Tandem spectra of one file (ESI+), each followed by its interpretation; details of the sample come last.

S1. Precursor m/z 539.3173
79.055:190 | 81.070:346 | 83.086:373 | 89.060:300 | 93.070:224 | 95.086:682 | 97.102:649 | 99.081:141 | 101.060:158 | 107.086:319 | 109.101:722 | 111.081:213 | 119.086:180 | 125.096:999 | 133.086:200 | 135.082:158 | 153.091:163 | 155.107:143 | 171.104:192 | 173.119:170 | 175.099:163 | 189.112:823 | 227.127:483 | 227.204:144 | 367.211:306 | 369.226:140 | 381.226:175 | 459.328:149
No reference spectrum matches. No confident formula. Fragments with one fitting formula: 125.096 C8H13O+, 109.101 C8H13+, 95.086 C7H11+. Observed at 311 s.

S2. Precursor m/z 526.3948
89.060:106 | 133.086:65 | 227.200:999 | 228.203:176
[M+NH4]+ of C26H52O9; a weak lead is CCCCCCCCCCCC(=O)OCCOCCOCCOCCOCCOCCOCCO or something close to it. (p = 0.68). Observed at 324 s.
Structure candidates for C26H52O9 [M+NH4]+, most likely first: CCCCCCCCCCCC(=O)OCCOCCOCCOCCOCCOCCOCCO 0.68; none of these 0.32

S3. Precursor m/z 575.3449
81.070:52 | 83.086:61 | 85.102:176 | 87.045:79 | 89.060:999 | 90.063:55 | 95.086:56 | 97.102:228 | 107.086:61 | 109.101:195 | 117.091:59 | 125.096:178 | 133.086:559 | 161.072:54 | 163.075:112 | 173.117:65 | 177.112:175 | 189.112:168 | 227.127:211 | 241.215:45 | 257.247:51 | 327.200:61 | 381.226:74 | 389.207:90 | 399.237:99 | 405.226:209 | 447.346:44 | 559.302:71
[M+H]+ of C26H54O11S; a weak lead is CCCCCCCCCCCCOCCOCCOCCOCCOCCOCCOCCOS(=O)(=O)O or something close to it. (p = 0.53). Observed at 327 s.
Structure candidates for C26H54O11S [M+H]+, most likely first: CCCCCCCCCCCCOCCOCCOCCOCCOCCOCCOCCOS(=O)(=O)O 0.53; none of these 0.47

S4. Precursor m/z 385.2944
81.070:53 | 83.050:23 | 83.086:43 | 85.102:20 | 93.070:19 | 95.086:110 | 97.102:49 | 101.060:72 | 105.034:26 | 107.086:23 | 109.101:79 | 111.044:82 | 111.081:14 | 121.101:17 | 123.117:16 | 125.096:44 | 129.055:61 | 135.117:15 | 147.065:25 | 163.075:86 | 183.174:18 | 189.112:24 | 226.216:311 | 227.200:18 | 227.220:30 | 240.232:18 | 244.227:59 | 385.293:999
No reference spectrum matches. No confident formula. Fragments with one fitting formula: 111.044 C6H7O2+, 109.101 C8H13+, 95.086 C7H11+. Observed at 321 s.

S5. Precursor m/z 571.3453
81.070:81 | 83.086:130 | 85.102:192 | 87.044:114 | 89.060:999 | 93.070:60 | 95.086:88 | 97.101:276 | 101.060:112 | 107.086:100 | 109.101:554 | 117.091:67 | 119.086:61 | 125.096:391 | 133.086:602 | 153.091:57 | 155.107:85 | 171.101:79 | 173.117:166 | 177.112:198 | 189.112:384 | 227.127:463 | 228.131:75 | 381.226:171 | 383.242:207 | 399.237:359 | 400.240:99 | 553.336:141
Tentative composition C30H51O10+. Observed at 312 s.

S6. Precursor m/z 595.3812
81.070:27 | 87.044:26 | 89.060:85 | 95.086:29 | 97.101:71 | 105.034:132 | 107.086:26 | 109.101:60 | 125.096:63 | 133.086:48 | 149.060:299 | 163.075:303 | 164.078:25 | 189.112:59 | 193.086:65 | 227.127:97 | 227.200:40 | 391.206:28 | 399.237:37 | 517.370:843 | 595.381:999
Ion formula C31H56NaO9+; adduct and structure open. This ion alone may not settle the call. Observed at 327 s.

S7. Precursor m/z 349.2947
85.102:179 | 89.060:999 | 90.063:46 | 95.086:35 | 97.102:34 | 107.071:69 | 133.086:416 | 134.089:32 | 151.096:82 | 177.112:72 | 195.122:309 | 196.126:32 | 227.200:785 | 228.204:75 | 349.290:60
[M+H]+ of C19H40O5; a weak lead is 2-[2-[2-(2-undecoxyethoxy)ethoxy]ethoxy]ethanol, CCCCCCCCCCCOCCOCCOCCOCCO or something close to it. (p = 0.55). Observed at 326 s.
Structure candidates for C19H40O5 [M+H]+, most likely first: 2-[2-[2-(2-undecoxyethoxy)ethoxy]ethoxy]ethanol, CCCCCCCCCCCOCCOCCOCCOCCO 0.55; none of these 0.45

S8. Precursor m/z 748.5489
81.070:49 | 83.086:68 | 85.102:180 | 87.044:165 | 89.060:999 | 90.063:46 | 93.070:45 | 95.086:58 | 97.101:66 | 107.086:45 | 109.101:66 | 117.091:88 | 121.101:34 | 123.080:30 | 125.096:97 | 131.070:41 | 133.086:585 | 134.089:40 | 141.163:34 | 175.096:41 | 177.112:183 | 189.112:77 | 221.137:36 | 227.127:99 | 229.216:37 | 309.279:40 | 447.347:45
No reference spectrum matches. Ranked ion formulas (unconfirmed): C40H79NO9P+ (92% of fragment height). Top candidate: [M+H]+ of C40H78NO9P. Fragments with one fitting formula: 133.086 C6H13O3+, 89.060 C4H9O2+, 85.102 C6H13+. Observed at 312 s.

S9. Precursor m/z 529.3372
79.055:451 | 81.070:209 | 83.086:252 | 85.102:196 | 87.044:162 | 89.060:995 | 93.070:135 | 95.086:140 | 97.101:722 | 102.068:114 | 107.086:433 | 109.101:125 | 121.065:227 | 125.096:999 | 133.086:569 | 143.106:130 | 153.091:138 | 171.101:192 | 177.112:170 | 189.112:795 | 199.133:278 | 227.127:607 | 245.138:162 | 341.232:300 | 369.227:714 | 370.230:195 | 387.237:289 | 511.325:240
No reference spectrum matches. Ranked ion formulas (unconfirmed): C28H49O9+ (93% of fragment height). Top candidate: [M+H]+ of C28H48O9. Fragments with one fitting formula: 125.096 C8H13O+, 97.101 C7H13+, 89.060 C4H9O2+. Observed at 316 s.

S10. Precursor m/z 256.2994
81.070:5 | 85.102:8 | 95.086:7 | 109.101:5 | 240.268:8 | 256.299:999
Ion formula C17H38N+; adduct and structure open. Observed at 314 s.

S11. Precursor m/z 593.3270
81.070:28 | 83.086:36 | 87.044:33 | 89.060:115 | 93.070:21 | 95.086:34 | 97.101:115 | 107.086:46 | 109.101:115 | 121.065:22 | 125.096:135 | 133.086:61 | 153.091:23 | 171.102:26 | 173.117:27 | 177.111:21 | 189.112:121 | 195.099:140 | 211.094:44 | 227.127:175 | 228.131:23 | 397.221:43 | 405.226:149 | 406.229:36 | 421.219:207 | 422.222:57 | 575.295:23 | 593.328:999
Tentative composition C30H50NaO10+. Observed at 316 s.

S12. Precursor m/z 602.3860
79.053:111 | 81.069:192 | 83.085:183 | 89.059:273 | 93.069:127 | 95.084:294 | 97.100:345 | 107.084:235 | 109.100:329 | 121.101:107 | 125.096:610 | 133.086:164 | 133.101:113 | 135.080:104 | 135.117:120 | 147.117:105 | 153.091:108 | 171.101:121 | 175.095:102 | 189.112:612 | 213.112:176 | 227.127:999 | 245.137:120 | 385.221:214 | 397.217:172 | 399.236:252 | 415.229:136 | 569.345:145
Tentative composition C35H56NO5S+. (p = 0.57). Observed at 311 s.

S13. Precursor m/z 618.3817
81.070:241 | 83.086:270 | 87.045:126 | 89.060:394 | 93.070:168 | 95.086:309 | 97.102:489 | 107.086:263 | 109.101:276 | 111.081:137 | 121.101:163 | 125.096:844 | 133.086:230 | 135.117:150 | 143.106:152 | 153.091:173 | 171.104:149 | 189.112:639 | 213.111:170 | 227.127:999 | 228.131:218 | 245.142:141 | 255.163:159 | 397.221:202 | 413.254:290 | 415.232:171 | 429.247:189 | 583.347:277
Tentative composition C31H56NO11+. Observed at 310 s.

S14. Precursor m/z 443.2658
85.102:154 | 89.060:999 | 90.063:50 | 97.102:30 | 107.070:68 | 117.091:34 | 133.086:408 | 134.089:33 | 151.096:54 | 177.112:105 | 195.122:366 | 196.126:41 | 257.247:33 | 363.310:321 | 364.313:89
[M+H]+ of C20H42O8S; probably CCCCCCCCCCCCOCCOCCOCCOCCOS(=O)(=O)O or a near isomer. (p = 0.73). Observed at 320 s.
Structure candidates for C20H42O8S [M+H]+, most likely first: CCCCCCCCCCCCOCCOCCOCCOCCOS(=O)(=O)O 0.73; none of these 0.27

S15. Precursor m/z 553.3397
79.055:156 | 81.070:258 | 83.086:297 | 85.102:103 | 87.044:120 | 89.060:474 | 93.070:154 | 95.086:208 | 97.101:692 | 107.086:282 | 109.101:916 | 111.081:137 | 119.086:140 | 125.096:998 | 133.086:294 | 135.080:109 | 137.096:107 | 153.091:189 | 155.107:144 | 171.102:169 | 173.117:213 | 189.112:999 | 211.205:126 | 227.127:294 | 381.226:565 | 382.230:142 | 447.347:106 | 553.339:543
Tentative composition C30H49O9+. (p = 0.67). Observed at 314 s.

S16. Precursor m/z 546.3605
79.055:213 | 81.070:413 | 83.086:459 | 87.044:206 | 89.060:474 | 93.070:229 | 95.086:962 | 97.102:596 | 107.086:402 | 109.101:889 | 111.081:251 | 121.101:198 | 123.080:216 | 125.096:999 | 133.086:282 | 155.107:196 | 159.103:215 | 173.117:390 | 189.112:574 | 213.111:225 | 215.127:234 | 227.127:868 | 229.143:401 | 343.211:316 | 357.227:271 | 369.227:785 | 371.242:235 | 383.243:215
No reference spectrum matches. No confident formula. Fragments with one fitting formula: 125.096 C8H13O+, 109.101 C8H13+, 95.086 C7H11+. Observed at 310 s.

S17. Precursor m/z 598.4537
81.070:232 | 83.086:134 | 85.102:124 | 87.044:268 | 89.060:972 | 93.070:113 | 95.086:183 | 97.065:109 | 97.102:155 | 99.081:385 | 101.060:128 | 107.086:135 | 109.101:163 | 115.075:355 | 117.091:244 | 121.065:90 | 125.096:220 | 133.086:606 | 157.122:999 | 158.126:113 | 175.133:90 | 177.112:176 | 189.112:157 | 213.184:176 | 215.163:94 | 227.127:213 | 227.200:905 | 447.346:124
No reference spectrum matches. No confident formula. Fragments with one fitting formula: 133.086 C6H13O3+, 99.081 C6H11O+, 89.060 C4H9O2+. Observed at 314 s.

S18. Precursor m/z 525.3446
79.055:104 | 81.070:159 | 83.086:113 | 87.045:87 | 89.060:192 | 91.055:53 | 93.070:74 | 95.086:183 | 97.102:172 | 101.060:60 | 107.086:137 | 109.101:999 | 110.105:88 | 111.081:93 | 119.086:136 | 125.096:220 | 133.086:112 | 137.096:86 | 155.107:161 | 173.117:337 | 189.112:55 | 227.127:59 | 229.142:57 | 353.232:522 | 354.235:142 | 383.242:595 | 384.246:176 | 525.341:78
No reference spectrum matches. No confident formula. Fragments with one fitting formula: 125.096 C8H13O+, 109.101 C8H13+, 89.060 C4H9O2+. Observed at 313 s.

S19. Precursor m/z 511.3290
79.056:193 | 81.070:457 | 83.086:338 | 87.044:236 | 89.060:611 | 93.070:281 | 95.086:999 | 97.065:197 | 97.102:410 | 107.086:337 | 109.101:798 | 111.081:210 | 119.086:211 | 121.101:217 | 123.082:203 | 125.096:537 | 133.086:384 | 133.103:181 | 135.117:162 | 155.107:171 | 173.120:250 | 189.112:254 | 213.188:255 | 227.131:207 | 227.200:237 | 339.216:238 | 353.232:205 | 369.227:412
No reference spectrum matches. No confident formula. Fragments with one fitting formula: 109.101 C8H13+, 95.086 C7H11+, 89.060 C4H9O2+. Observed at 311 s.

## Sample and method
Source given for the study: environmental samples
MS platform: Q Exactive
Preparation in this study: Surfaces swabbed with prewashed 50% ethanol swabs; extracts analyzed by LC-MS/MS on a Q Exactive in data-dependent mode.
Sample metadata: setting: roommates apartment; extract: 50% ethanol swab; material: surface swab
Study: MS Human Habitat Group 4
Tags: Room, floor, furniture, environment
